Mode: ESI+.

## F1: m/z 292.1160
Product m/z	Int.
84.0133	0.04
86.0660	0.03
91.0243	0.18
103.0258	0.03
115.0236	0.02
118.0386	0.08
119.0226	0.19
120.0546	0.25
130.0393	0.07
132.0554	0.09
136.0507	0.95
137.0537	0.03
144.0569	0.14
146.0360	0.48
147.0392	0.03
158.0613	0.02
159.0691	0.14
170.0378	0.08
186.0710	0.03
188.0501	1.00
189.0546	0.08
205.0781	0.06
By mass alone: 132.0554 C7H6N3+, 130.0393 C7H4N3+. Eluted at 1.5 min.

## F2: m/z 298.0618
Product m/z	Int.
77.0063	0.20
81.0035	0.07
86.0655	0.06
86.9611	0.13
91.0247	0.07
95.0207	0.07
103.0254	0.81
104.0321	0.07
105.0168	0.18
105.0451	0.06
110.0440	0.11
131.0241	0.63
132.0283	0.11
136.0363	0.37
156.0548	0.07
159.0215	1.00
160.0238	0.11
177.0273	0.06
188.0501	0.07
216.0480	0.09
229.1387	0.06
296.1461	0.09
By mass alone: 156.0548 C9H6N3+, 105.0451 C6H5N2+. Tentative formulas, best first: C10H12N5O4S+ 0.10. Eluted at 1.3 min.

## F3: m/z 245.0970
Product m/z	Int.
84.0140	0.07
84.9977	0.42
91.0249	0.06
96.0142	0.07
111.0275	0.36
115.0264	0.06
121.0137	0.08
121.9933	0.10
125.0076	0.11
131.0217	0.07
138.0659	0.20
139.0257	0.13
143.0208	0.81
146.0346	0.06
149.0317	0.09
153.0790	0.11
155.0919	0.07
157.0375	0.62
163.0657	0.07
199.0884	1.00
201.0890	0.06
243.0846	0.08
No confident match or formula. Eluted at 1.4 min.

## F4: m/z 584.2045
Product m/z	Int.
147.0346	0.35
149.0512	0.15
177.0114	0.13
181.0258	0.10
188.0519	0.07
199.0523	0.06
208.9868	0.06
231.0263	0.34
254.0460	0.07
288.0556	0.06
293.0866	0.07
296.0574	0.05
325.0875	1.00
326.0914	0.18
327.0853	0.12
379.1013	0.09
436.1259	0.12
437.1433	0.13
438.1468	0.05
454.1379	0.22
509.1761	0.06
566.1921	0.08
Tentative formulas, best first: C27H35N3NaO8S+ 0.11. Eluted at 1.8 min.

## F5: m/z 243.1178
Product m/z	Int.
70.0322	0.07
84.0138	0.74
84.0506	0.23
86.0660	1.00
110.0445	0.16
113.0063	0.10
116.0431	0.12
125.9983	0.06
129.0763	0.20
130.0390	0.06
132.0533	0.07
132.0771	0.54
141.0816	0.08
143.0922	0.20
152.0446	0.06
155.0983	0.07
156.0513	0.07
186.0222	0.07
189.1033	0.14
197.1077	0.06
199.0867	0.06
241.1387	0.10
By mass alone: 152.0446 C6H6N3O2+, 143.0922 C5H11N4O+. Eluted at 0.8 min.

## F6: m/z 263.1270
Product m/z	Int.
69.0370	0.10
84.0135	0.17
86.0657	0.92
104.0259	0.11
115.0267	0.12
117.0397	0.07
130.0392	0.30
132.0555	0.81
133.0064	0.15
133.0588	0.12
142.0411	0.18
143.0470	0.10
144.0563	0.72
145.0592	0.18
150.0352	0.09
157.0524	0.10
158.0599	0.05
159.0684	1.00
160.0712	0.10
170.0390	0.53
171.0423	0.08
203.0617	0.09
By mass alone: 132.0555 C7H6N3+, 130.0392 C7H4N3+. Eluted at 1.1 min.

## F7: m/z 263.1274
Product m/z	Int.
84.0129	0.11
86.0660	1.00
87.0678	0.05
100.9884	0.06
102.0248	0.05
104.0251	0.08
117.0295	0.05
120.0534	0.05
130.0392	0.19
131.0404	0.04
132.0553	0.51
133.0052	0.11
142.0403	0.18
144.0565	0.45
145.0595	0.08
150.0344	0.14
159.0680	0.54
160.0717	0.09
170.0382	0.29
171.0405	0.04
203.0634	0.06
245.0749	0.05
By mass alone: 132.0553 C7H6N3+, 130.0392 C7H4N3+. Eluted at 1.1 min.

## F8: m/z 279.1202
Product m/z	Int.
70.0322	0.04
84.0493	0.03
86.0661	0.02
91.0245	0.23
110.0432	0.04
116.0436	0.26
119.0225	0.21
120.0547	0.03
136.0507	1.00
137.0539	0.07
Unknown. Eluted at 0.8 min.

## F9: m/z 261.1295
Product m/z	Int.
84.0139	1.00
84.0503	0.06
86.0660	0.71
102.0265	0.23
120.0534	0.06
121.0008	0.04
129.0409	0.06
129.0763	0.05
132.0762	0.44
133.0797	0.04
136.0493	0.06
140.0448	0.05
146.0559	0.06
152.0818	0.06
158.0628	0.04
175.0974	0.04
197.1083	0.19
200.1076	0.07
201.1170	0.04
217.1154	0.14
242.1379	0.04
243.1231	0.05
By mass alone: 140.0448 C5H6N3O2+. Eluted at 0.8 min.

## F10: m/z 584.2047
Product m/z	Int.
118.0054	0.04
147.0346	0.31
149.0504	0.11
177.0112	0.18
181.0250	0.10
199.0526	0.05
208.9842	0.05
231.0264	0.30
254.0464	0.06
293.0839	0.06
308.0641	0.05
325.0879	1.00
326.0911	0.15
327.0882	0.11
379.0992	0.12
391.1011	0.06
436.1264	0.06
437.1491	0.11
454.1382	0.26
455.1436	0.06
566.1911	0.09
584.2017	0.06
Tentative formulas, best first: C27H35N3NaO8S+ 0.11. Eluted at 1.8 min.

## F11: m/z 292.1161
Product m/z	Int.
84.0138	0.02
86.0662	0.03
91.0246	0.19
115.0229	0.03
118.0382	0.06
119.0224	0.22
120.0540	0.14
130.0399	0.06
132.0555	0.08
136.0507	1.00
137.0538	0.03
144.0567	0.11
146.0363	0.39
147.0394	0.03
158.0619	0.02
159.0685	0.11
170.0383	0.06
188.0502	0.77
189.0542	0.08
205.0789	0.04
By mass alone: 132.0555 C7H6N3+, 130.0399 C7H4N3+. Eluted at 1.6 min.

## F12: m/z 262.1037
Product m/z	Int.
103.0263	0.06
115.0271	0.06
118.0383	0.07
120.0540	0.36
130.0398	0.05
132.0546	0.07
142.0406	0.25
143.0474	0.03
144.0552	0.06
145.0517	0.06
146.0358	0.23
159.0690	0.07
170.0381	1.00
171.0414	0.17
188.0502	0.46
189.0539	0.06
Best ion formula, uncertain: C10H12N7O2+. A better scan would help confirm this. Some main peaks are unassigned, so the spectrum may be mixed. Eluted at 1.7 min.

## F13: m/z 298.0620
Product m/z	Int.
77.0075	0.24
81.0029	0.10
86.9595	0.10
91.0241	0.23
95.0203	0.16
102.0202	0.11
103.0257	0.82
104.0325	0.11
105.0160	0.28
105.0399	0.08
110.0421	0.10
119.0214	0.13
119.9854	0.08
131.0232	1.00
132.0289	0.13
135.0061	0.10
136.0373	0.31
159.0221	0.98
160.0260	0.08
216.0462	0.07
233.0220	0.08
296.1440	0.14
Unassigned. Eluted at 1.3 min.

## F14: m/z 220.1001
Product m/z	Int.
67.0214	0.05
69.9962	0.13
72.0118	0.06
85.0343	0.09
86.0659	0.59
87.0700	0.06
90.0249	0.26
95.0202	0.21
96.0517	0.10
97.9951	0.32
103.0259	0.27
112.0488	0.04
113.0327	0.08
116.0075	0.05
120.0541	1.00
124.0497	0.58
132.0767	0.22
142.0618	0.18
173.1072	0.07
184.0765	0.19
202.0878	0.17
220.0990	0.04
Not annotated. Eluted at 0.7 min.

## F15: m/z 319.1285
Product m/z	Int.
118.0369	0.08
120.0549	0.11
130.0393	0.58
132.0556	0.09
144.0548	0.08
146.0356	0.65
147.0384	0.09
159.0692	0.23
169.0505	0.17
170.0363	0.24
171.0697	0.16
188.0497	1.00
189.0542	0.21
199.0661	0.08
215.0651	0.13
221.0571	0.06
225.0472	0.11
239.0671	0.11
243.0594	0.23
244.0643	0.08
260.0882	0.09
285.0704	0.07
By mass alone: 144.0548 C8H6N3+, 130.0393 C7H4N3+, 120.0549 C6H6N3+. Eluted at 1.7 min.

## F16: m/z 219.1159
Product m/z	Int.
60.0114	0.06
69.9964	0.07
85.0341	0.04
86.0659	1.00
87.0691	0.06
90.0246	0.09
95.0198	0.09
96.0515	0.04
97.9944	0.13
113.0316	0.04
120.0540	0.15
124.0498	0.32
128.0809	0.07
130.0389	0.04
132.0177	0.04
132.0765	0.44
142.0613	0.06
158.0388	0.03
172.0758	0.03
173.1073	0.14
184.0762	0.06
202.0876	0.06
Not annotated. Eluted at 0.6 min.

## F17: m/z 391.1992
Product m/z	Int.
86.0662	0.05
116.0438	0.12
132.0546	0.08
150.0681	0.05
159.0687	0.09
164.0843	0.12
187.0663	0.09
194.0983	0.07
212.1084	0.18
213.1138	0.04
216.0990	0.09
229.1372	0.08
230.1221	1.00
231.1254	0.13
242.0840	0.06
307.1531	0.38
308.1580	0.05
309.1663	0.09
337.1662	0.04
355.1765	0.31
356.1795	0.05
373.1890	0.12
Mass differences fit H2O to 373.1890, 2 H2O to 355.1765. Eluted at 1.7 min.

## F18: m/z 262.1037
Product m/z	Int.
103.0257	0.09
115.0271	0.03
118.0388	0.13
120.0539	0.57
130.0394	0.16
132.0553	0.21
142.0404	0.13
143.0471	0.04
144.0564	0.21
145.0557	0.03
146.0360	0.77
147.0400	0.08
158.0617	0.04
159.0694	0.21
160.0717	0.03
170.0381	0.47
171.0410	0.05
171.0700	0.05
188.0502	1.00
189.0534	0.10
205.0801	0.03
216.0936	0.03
Best ion formula, uncertain: C10H12N7O2+. A better scan would help confirm this. Some main peaks are unassigned, so the spectrum may be mixed. Eluted at 1.7 min.

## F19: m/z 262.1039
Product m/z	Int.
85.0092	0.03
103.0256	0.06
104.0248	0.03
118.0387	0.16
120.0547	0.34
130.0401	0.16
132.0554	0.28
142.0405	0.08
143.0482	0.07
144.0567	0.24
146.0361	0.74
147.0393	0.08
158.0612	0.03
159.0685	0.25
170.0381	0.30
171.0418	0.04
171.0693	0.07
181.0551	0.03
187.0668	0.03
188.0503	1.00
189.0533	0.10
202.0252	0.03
Best ion formula, uncertain: C10H12N7O2+. A better scan would help confirm this. Eluted at 1.7 min.

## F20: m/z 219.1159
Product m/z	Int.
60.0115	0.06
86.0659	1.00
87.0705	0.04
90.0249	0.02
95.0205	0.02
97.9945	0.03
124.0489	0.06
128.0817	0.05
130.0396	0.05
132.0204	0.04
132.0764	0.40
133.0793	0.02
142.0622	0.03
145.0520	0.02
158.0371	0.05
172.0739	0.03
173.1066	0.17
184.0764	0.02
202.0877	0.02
No confident match or formula. Eluted at 0.6 min.

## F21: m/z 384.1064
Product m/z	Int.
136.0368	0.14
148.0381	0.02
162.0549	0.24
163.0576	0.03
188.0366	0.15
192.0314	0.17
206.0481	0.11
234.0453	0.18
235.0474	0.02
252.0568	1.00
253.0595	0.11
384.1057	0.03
Tentative formulas, best first: C16H22N3O4S2+ 0.17. Eluted at 0.7 min.

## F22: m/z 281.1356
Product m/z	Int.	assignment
72.0486	0.10
91.0242	0.15
116.0434	0.04
119.0225	0.20
123.0178	0.03
136.0508	1.00	C6H6N3O+
137.0536	0.06
147.0204	0.03
165.0328	0.09
182.0606	0.03
Best ion formula, uncertain: C11H17N6O3+. (p = 0.65). Eluted at 0.7 min.

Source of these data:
Study organism: Several mushrooms species
Instrument: impact HD
Sample metadata: extract: methanol; material: mushroom fruiting body tissue; setting: wild collected, mushroom festival, rural
Project: Mount Pisgah Mushrooms 2019 Samples
